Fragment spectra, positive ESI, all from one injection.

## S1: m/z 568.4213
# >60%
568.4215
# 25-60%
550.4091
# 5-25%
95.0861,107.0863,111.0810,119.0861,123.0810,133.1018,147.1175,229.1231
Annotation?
Best ion formula, uncertain: C32H58NO7+. Estimated probability 0.84. Retention time: 543 s.

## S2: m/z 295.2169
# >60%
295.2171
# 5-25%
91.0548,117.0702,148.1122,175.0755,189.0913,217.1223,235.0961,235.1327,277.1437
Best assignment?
The ion at 148.1122 would be the monomer if this is a proton-bound dimer. By mass alone: 148.1122 C10H14N+, 117.0702 C9H9+, 91.0548 C7H7+. Often a marker: 91.0548 (benzyl or tropylium); isomers are possible. Candidate ion formulas, none certain: C20H27N2+ 0.34. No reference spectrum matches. Retention time: 405 s.

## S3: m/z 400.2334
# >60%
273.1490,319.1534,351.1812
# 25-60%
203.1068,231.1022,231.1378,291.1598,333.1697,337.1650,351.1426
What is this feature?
Ion C20H34NO7+, likely [M+NH4]+ of C20H30O7; structure open. Estimated probability 0.96. Retention time: 569 s.

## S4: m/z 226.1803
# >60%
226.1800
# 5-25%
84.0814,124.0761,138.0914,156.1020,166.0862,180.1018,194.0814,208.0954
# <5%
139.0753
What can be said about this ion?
Best ion formula, uncertain: C13H24NO2+. The call may need more than this one scan. Retention time: 206 s.

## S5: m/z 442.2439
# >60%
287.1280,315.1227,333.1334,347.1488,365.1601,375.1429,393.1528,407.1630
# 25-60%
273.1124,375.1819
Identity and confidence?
Ion C22H36NO8+, likely [M+NH4]+ of C22H32O8; structure open. Some main peaks are unassigned, so the spectrum may be mixed. Retention time: 465 s.

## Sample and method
Source given for the study: environmental samples
Acquired on: Q Exactive
Preparation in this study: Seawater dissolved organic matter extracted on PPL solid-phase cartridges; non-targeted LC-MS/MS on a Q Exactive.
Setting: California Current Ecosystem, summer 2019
Extract: PPL solid-phase extraction
Material: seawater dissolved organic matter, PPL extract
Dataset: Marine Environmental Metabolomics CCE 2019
